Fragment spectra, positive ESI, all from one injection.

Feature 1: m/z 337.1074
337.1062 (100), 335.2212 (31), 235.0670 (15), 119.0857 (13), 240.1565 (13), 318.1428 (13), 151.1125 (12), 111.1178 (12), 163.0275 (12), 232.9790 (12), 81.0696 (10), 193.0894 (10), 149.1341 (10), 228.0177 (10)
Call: Composition C18H18NaO5+; not identified further. This ion alone may not settle the call. Retention time: 2.8 min.

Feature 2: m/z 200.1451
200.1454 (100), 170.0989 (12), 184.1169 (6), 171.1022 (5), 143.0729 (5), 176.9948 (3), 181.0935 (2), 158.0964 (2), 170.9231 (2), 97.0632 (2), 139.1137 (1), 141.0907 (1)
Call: Best ion formula, uncertain: C14H18N+. Retention time: 2.2 min.

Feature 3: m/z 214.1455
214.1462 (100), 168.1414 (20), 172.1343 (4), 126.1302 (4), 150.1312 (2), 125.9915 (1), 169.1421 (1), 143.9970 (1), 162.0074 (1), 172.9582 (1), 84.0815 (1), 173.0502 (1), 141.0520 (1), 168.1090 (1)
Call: Best ion formula, uncertain: C11H20NO3+. A better scan would help confirm this. Retention time: 2.5 min.

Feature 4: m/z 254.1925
254.1928 (100, C18H24N+ precursor), 224.1456 (20, C16H18N+ loss of C2H6), 225.1485 (4), 209.1237 (2), 208.1159 (1), 135.1043 (1), 196.1116 (1, C14H14N+ loss of C4H10), 194.1053 (1), 226.1532 (1), 210.1252 (1), 224.0828 (1)
Call: Best ion formula, uncertain: C18H24N+. A better scan would help confirm this. Estimated probability 0.78. Retention time: 2.5 min.

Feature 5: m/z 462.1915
462.1924 (100, C19H32N3O8S+ precursor), 177.0347 (34), 333.1485 (25, C14H25N2O5S+ loss of C5H7NO3), 387.1575 (10, C17H27N2O6S+ loss of C2H5NO2), 179.0481 (10), 230.1196 (8), 233.0606 (7), 137.0966 (6, C9H13O+), 130.0495 (6, C5H8NO3+), 76.0206 (5, C2H6NS+), 231.0508 (5), 144.0126 (4, C5H6NO2S+), 131.0438 (4), 316.1203 (4)
Call: Ion C19H32N3O8S+, likely [M+H]+ of C19H31N3O8S; structure open. Class: Carboxylic acids and derivatives. A better scan would help confirm this. Estimated probability 0.74. Retention time: 2.1 min.

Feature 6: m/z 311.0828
311.0840 (100, C12H15N4O4S+ precursor), 156.0778 (38, C6H10N3O2+ loss of C6H5NO2S), 156.0132 (26, C6H6NO2S+ loss of C6H9N3O2), 309.1363 (16), 108.0450 (12, C6H6NO+), 245.1064 (11, C12H13N4O2+ loss of H2O2S), 218.0277 (8, C11H8NO2S+ loss of CH7N3O2), 309.1865 (7), 294.2549 (7), 116.0524 (7, C5H10NS+ loss of C7H5N3O4), 263.0869 (6), 92.0410 (6), 154.0631 (6, C6H8N3O2+ loss of C6H7NO2S), 274.0765 (6)
Call: [M+H]+ of C12H14N4O4S; best candidate, uncertain: Sulfadimethoxine, COc1cc(NS(=O)(=O)c2ccc(N)cc2)nc(OC)n1. Class: Benzene and substituted derivatives. Estimated probability 0.58. Retention time: 2.4 min.
Candidates for C12H14N4O4S [M+H]+, with the chance of each: Sulfadimethoxine, COc1cc(NS(=O)(=O)c2ccc(N)cc2)nc(OC)n1, p=0.58; Sulfadoxine, COc1ncnc(NS(=O)(=O)c2ccc(N)cc2)c1OC, p=0.15; sulphamoprine, COc1cc(OC)nc(NS(=O)(=O)c2ccc(N)cc2)n1, p=0.14; none of these, p=0.13

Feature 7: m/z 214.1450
214.1442 (100, C11H20NO3+ precursor), 168.1399 (28, C10H18NO+ loss of CH2O2), 126.1277 (9, C8H16N+ loss of C3H4O3), 195.1032 (8), 123.0804 (8, C8H11O+ loss of C3H9NO2), 167.1061 (5, C10H15O2+ loss of CH5NO), 172.1331 (5, C9H18NO2+ loss of C2H2O), 107.0849 (4, C8H11+ loss of C3H9NO3), 149.0980 (4, C10H13O+ loss of CH7NO2), 196.1052 (4), 192.0200 (4), 138.0458 (3), 193.0002 (3), 151.1074 (3)
Call: Ion C11H20NO3+, likely [M+H]+ of C11H19NO3; structure open. Class: Carboxylic acids and derivatives. Estimated probability 0.75. Retention time: 2.5 min.

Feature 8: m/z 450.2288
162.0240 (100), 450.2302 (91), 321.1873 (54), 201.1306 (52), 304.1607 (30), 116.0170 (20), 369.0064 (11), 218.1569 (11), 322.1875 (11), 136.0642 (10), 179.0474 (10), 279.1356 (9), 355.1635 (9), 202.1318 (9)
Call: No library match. Formula: undetermined. Precursor loses C5H7NO3 to 321.1873. Retention time: 2.2 min.

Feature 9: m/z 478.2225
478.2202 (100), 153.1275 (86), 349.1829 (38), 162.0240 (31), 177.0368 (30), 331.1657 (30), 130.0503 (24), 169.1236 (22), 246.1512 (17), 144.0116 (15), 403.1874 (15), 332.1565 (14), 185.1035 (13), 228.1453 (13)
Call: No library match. Formula: undetermined. Precursor loses C5H7NO3 to 349.1829. Retention time: 2.1 min.

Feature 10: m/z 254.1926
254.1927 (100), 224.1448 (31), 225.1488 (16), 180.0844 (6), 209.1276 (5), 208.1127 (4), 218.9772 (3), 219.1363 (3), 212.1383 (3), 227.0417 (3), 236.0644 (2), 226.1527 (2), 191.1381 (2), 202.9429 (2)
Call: Best ion formula, uncertain: C18H24N+. A better scan would help confirm this. Retention time: 2.6 min.

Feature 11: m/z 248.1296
248.1294 (100, C14H18NO3+ precursor), 202.1219 (29, C13H16NO+ loss of CH2O2), 206.1187 (13, C12H16NO2+ loss of C2H2O), 120.0849 (9), 160.1145 (9, C11H14N+ loss of C3H4O3), 145.9907 (6), 164.0643 (6), 222.0897 (5), 161.1080 (5), 139.1084 (5), 191.7801 (5), 203.0023 (5), 177.0862 (4), 184.1127 (4, C13H14N+ loss of CH2O2 + H2O)
Call: Best ion formula, uncertain: C14H18NO3+. Estimated probability 0.59. Retention time: 2.5 min.

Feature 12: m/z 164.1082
164.1086 (100, C10H14NO+ precursor), 94.0648 (35, C6H8N+ loss of C4H6O), 152.0940 (5), 95.0706 (5), 149.0688 (5), 105.0439 (4), 140.0578 (4), 102.9706 (3), 105.0211 (3), 93.0240 (3), 139.9811 (3), 84.9594 (2), 141.0259 (2)
Call: Best ion formula, uncertain: C10H14NO+. Estimated probability 0.60. Retention time: 2.5 min.
Candidates for C10H13NO [M+H]+, with the chance of each: 2-methyl-N-phenylpropanamide, CC(C)C(=O)Nc1ccccc1, p=0.34; N-(2-ethylphenyl)acetamide, CCc1ccccc1NC(C)=O, p=0.04; none of these, p=0.62

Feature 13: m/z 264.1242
264.1265 (100, C14H18NO4+ precursor), 113.0614 (62, C6H9O2+ loss of C8H9NO2), 176.1102 (20), 218.1221 (20), 141.0731 (11), 189.0958 (10), 201.1237 (9), 123.0444 (9, C7H7O2+ loss of C7H11NO2), 165.0536 (9), 100.0765 (9, C5H10NO+ loss of C9H8O3), 140.0832 (9), 182.1524 (8), 131.0850 (7, C10H11+ loss of C4H7NO4), 221.0268 (6)
Call: Best ion formula, uncertain: C14H18NO4+. A better scan would help confirm this. Estimated probability 0.80. Retention time: 2.1 min.

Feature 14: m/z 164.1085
164.1090 (100, C10H14NO+ precursor), 94.0670 (35, C6H8N+ loss of C4H6O), 149.0703 (6), 117.0582 (5), 148.9295 (4), 95.0703 (3), 147.9986 (3), 143.0204 (3)
Call: Best ion formula, uncertain: C10H14NO+. Estimated probability 0.51. Retention time: 2.5 min.
Candidates for C10H13NO [M+H]+, with the chance of each: 2-methyl-N-phenylpropanamide, CC(C)C(=O)Nc1ccccc1, p=0.27; N-(2-ethylphenyl)acetamide, CCc1ccccc1NC(C)=O, p=0.03; none of these, p=0.70

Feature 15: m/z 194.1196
176.1080 (100, C11H14NO+ loss of H2O), 194.1164 (83, C11H16NO2+ precursor), 148.1127 (35, C10H14N+ loss of CH2O2), 151.1022 (16), 181.0255 (13), 133.0935 (12), 134.0853 (12), 162.0911 (12, C10H12NO+ loss of CH4O), 135.0462 (12, C8H7O2+ loss of C3H9N), 130.0646 (9, C9H8N+ loss of C2H8O2), 149.0113 (9), 177.1150 (8), 118.0669 (7, C8H8N+ loss of C3H8O2), 164.9817 (7)
Call: Ion C11H16NO2+, likely [M+H]+ of C11H15NO2; structure open. Estimated probability 0.75. Retention time: 2.3 min.

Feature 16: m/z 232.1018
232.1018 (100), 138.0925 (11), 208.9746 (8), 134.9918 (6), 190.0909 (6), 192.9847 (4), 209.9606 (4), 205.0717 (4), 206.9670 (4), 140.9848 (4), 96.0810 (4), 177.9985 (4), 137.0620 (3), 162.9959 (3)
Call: Best ion formula, uncertain: C10H18NO3S+. A better scan would help confirm this. Retention time: 2.3 min.

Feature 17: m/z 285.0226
156.0121 (100, C6H6NO2S+ (piece *S(=O)(=O)c1ccc(N)cc1)), 285.0211 (61, C10H10ClN4O2S+ precursor), 108.0460 (11, C6H6NO+ loss of C4H4ClN3OS), 157.0135 (10), 92.0509 (8, C6H6N+ (piece *c1ccc(N)cc1)), 110.0563 (5), 155.9767 (4), 151.0301 (4), 130.0149 (3), 258.0291 (3), 239.1810 (3), 158.0088 (3)
Call: [M+H]+ of C10H9ClN4O2S, probably Sulfachloropyridazine, Nc1ccc(S(=O)(=O)Nc2ccc(Cl)nn2)cc1. Class: Benzene and substituted derivatives. A better scan would help confirm this. Estimated probability 0.74. Retention time: 2.1 min.
Candidates for C10H9ClN4O2S [M+H]+, with the chance of each: Sulfachloropyridazine, Nc1ccc(S(=O)(=O)Nc2ccc(Cl)nn2)cc1, p=0.74; Sulfaclozine, Nc1ccc(S(=O)(=O)Nc2cncc(Cl)n2)cc1, p=0.10; none of these, p=0.16

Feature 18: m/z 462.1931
462.1962 (100, C19H32N3O8S+ precursor), 177.0341 (56), 333.1498 (24, C14H25N2O5S+ loss of C5H7NO3), 179.0510 (21), 162.0233 (18, C5H8NO3S+), 387.1602 (16, C17H27N2O6S+ loss of C2H5NO2), 231.0428 (10), 288.0683 (8, C10H14N3O5S+ loss of C9H18O3), 130.0568 (8), 144.0168 (7), 145.0609 (6, C5H9N2O3+), 230.1166 (6), 179.0246 (6), 460.1755 (6)
Call: Ion C19H32N3O8S+, likely [M+H]+ of C19H31N3O8S; structure open. Class: Carboxylic acids and derivatives. A better scan would help confirm this. Estimated probability 0.76. Retention time: 2.1 min.

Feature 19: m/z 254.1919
254.1915 (100, C18H24N+ precursor), 224.1453 (22, C16H18N+ loss of C2H6), 225.1516 (9), 209.1212 (5), 210.1288 (2, C15H16N+ loss of C3H8), 224.0909 (2), 81.0337 (2), 85.0253 (2), 176.9927 (2), 226.1804 (2), 230.1100 (1), 226.1539 (1), 230.0019 (1), 240.1793 (1)
Call: Best ion formula, uncertain: C18H24N+. Estimated probability 0.81. Retention time: 2.5 min.

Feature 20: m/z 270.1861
176.1452 (100, C12H18N+ loss of C6H6O), 270.1885 (23, C18H24NO+ precursor), 146.0970 (12, C10H12N+ loss of C8H12O), 177.1491 (6), 241.1475 (5), 166.0832 (5), 251.1971 (5), 196.0332 (4), 209.0097 (4), 229.0100 (4), 149.1021 (4), 155.1061 (4), 207.0568 (4), 179.0179 (4)
Call: Ion C18H24NO+, likely [M+H]+ of C18H23NO; structure open. A better scan would help confirm this. Estimated probability 0.75. Retention time: 2.8 min.

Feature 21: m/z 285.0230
156.0132 (100, C6H6NO2S+ loss of C4H4ClN3), 285.0225 (66, C10H10ClN4O2S+ precursor), 184.0796 (20), 261.1233 (13), 178.0455 (12, C8H8N3S+ loss of C2H2ClNO2), 186.9966 (10), 283.1172 (9), 198.0677 (9), 268.2647 (8), 184.9205 (8), 259.1292 (7), 265.2143 (7), 233.0310 (7), 264.1187 (7)
Call: Likely Sulfaclozine, Nc1ccc(S(=O)(=O)Nc2cncc(Cl)n2)cc1 or a close isomer (C10H9ClN4O2S, [M+H]+). Class: Benzene and substituted derivatives. Estimated probability 0.88. Retention time: 2.1 min.
Candidates for C10H9ClN4O2S [M+H]+, with the chance of each: Sulfaclozine, Nc1ccc(S(=O)(=O)Nc2cncc(Cl)n2)cc1, p=0.39; Sulfachloropyridazine, Nc1ccc(S(=O)(=O)Nc2ccc(Cl)nn2)cc1, p=0.25; none of these, p=0.36

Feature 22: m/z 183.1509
156.1400 (100, C9H18NO+ loss of HCN), 183.1509 (67, C10H19N2O+ precursor), 159.9702 (30), 141.9566 (19), 142.0491 (11), 97.9670 (9), 137.1410 (9), 113.9662 (9), 85.0654 (7, C5H9O+ loss of C5H10N2), 120.0827 (7, C8H10N+ loss of C2H9NO), 164.9846 (7), 131.9793 (7), 161.1047 (7), 123.0789 (6)
Call: Ion C10H19N2O+, likely [M+H]+ of C10H18N2O; structure open. Estimated probability 0.89. Retention time: 2.4 min.

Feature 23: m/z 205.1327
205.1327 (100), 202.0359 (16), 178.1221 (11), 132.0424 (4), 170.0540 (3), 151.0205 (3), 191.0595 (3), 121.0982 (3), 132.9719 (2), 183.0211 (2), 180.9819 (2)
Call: Composition C10H18N2NaO+; not identified further. This ion alone may not settle the call. Retention time: 2.4 min.

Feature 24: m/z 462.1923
462.1926 (100, C19H32N3O8S+ precursor), 177.0351 (70), 179.0506 (24), 333.1454 (23, C17H21N2O5+ loss of C2H11NO3S), 162.0229 (23, C5H8NO3S+), 130.0518 (18, C5H8NO3+), 387.1554 (16), 306.0714 (10), 399.1640 (10, C18H27N2O6S+ loss of CH5NO2), 230.1256 (10), 131.0471 (8, C4H7N2O3+), 137.0987 (8, C9H13O+), 185.0344 (8), 233.0571 (8, C11H9N2O4+)
Call: Ion C19H32N3O8S+, likely [M+H]+ of C19H31N3O8S; structure open. Class: Carboxylic acids and derivatives. A better scan would help confirm this. Estimated probability 0.75. Retention time: 2.2 min.

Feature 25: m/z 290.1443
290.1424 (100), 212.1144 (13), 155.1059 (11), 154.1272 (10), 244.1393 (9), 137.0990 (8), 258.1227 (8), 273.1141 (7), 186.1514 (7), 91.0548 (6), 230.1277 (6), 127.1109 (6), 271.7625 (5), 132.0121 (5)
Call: Best ion formula, uncertain: C13H24NO4S+. A better scan would help confirm this. Retention time: 2.2 min.

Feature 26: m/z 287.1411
188.0719 (100, C11H10NO2+ loss of C5H9NO), 287.1414 (88, C16H19N2O3+ precursor), 146.0618 (67, C9H8NO+ loss of C7H11NO2), 229.1033 (31), 118.0670 (30, C8H8N+ loss of C8H11NO3), 100.0765 (27, C5H10NO+ loss of C11H9NO2), 183.0963 (22), 144.0864 (22), 159.0945 (21, C10H11N2+ loss of C6H8O3), 158.0832 (19, C7H12NO3+ loss of C9H7N), 189.0748 (16), 247.1010 (14), 110.1002 (13), 285.0964 (13)
Call: Best ion formula, uncertain: C16H19N2O3+. Class: Carboxylic acids and derivatives. Estimated probability 0.57. Retention time: 2.5 min.
Candidates for C16H18N2O3 [M+H]+, with the chance of each: CC(=O)C=C(C)NC(Cc1c[nH]c2ccccc12)C(=O)O, p=0.31; 3-(1H-indol-3-yl)-2-(pent-4-enoylamino)propanoic acid, C=CCCC(=O)NC(Cc1c[nH]c2ccccc12)C(=O)O, p=0.13; none of these, p=0.56

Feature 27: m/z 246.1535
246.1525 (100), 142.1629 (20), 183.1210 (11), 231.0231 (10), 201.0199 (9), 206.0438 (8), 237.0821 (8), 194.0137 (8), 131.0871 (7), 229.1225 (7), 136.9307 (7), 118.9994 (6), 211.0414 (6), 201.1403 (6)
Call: Best ion formula, uncertain: C12H24NO2S+. A better scan would help confirm this. Retention time: 2.7 min.

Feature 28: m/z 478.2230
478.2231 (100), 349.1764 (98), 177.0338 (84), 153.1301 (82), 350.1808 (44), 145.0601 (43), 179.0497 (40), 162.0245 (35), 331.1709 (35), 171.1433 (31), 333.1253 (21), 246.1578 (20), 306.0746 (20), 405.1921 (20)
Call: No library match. Formula: undetermined. Low-mass fragments fit 153.1301 C10H17O+, 145.0601 C5H9N2O3+. Retention time: 2.1 min.

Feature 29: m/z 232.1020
232.1018 (100, C10H18NO3S+ precursor), 133.0332 (16, C5H9O2S+ loss of C5H9NO), 138.0918 (12, C8H12NO+ loss of C2H6O2S), 190.0908 (11, C8H16NO2S+ loss of C2H2O), 144.0849 (10, C7H14NS+ loss of C3H4O3), 104.0537 (5, C4H10NS+ loss of C6H8O3), 186.0944 (4, C9H16NOS+ loss of CH2O2), 158.0845 (3), 142.0888 (3, C7H12NO2+ loss of C3H6OS), 146.0629 (3, C6H12NOS+ loss of C4H6O2), 213.1603 (3), 96.0816 (2, C6H10N+ loss of C4H8O3S), 83.0871 (2, C6H11+ loss of C4H7NO3S), 124.0781 (2, C7H10NO+ loss of C3H8O2S)
Call: Best ion formula, uncertain: C10H18NO3S+. Class: Carboxylic acids and derivatives. Estimated probability 0.77. Retention time: 2.2 min.
Candidates for C10H17NO3S [M+H]+, with the chance of each: CSCCC(NC(C)=CC(C)=O)C(=O)O (in silico), p=0.19; none of these, p=0.81

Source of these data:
Sample origin: Mus musculus
Mass spectrometer: maXis
Study design: Metabolomics of a mouse model of autism induced by maternal immune stimulation (poly I:C) in pregnant mice, with offspring or dams carrying or not Streptococcus colonization. Many tissues and biofluids (feces, brain, liver, placenta, intestine, serum, urine) were sampled.
Material: fetal brain
Treatment: poly I:C, no Streptococcus
Project: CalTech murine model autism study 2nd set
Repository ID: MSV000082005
